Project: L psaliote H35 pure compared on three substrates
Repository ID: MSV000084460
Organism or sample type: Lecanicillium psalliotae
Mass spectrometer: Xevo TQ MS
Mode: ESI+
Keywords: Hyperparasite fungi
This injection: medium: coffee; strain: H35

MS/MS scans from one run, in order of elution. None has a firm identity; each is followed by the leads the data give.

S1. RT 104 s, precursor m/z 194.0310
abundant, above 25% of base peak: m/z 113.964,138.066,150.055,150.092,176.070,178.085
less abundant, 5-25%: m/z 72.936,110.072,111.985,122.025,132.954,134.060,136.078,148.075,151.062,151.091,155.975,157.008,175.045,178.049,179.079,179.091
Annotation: No confident formula. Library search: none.

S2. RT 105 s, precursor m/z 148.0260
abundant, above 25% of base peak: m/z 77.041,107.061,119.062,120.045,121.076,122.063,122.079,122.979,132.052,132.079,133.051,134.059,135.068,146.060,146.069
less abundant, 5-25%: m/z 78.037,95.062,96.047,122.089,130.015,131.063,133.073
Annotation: Mass differences fit H2O to 130.015. No confident formula. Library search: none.

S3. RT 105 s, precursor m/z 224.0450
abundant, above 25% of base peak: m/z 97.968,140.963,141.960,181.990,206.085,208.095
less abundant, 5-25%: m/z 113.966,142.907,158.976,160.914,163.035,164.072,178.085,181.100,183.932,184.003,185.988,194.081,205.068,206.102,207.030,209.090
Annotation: No confident formula. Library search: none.

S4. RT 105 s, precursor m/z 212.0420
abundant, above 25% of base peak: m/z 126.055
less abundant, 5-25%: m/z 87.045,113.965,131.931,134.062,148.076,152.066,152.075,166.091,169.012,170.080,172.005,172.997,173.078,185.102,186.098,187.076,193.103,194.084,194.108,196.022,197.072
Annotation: No confident formula. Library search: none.

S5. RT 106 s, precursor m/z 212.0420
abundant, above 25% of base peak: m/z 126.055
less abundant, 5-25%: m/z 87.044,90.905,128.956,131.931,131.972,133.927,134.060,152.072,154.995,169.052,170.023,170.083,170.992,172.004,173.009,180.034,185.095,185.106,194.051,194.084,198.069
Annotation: No confident formula. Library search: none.

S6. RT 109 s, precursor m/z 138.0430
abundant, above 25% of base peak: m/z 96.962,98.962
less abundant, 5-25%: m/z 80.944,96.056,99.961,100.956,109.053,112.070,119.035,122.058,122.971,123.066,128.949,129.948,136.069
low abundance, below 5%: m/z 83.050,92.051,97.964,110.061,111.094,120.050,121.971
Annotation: No confident formula. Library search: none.

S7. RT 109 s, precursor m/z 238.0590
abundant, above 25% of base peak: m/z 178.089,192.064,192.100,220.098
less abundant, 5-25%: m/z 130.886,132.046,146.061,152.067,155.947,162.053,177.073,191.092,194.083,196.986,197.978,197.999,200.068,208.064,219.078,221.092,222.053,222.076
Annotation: No confident formula. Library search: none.

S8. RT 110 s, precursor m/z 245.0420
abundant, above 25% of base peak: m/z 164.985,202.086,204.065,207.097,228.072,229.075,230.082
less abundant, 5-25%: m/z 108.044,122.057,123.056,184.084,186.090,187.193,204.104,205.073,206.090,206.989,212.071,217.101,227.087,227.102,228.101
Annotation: No confident formula. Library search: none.

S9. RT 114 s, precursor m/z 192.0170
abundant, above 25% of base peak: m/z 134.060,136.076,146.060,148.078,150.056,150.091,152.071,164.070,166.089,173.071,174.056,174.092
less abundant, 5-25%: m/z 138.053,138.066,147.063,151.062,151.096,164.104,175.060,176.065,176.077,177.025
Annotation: No confident formula. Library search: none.

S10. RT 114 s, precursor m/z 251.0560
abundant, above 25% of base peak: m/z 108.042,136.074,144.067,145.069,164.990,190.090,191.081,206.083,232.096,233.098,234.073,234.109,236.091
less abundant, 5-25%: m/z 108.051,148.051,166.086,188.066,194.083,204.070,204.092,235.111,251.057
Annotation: No confident formula. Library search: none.

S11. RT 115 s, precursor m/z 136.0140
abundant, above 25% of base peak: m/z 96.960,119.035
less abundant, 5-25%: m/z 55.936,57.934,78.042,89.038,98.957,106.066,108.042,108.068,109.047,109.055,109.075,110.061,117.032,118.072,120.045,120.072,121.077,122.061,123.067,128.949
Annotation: No confident formula. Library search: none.

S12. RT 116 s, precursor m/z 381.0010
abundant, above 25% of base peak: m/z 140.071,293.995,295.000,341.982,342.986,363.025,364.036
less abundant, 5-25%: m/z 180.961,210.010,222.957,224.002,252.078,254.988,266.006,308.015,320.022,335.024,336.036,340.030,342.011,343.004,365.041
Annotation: Mass differences fit C3H2O3 to 295.000. Small ions: 140.071 C7H10NO2+. No confident formula. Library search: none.

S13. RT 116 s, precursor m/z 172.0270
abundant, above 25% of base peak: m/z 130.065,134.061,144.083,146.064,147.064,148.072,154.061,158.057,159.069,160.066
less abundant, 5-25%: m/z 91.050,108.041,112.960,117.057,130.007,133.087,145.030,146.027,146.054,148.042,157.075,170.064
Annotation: No confident formula. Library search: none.

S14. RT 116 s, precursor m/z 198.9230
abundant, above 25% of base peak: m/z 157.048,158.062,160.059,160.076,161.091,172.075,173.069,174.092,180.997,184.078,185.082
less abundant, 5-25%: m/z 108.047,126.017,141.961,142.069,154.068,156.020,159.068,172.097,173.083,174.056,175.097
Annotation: No confident formula. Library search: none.

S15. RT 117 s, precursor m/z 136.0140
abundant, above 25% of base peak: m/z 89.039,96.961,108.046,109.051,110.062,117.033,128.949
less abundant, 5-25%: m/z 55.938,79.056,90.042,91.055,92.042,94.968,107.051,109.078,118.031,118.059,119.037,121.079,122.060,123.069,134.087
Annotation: No confident formula. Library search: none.

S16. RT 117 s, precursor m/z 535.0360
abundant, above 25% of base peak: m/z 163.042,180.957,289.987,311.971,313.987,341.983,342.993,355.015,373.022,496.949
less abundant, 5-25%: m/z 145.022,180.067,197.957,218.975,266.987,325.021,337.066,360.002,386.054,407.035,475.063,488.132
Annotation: Ranked ion formulas (unconfirmed): C14H21N2O16P2+ (score 0.14, explains 91%). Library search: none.

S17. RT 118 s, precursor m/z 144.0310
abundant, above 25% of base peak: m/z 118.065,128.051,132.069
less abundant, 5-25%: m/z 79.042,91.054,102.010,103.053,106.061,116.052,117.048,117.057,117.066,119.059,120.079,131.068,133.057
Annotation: No confident formula. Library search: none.

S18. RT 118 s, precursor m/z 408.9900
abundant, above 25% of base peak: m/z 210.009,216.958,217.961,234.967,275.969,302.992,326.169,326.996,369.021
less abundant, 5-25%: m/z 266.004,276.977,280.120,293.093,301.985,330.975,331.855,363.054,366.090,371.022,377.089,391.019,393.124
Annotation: Ranked ion formulas (unconfirmed): C17H10KN2O6S+ (score 0.09, explains 57%). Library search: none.

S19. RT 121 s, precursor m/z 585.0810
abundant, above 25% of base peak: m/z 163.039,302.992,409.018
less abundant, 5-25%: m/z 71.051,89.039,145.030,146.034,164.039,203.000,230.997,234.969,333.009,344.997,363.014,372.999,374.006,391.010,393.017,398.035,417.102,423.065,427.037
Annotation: Ion formula probably C28H22ClO12+.
Fragment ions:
- 89.039 = C7H5+
- 163.039 = C9H7O3+
- 164.039 = C10H9Cl+•
- 302.992 = C11H8ClO8+
- 333.009 = C11H9O12+
- 393.017 = C21H10ClO6+
- 409.018 = C14H14ClO12+
- 423.065 = C23H16ClO6+
- 427.037 = C25H12ClO5+

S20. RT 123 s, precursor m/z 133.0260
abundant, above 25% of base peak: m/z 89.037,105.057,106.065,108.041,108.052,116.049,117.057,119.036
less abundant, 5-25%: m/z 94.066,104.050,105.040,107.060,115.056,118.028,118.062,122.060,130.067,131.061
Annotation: Mass differences fit CO2 to 89.037. No confident formula. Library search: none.

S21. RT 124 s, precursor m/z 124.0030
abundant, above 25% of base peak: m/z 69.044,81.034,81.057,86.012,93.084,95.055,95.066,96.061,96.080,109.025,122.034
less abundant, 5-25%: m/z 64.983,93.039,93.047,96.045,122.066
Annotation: No confident formula. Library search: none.

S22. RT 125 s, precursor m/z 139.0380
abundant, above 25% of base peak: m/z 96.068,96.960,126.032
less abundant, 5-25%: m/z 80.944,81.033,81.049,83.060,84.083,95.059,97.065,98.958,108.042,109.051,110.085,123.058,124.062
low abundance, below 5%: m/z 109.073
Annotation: Small ions: 81.033 C5H5O+. No confident formula. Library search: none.
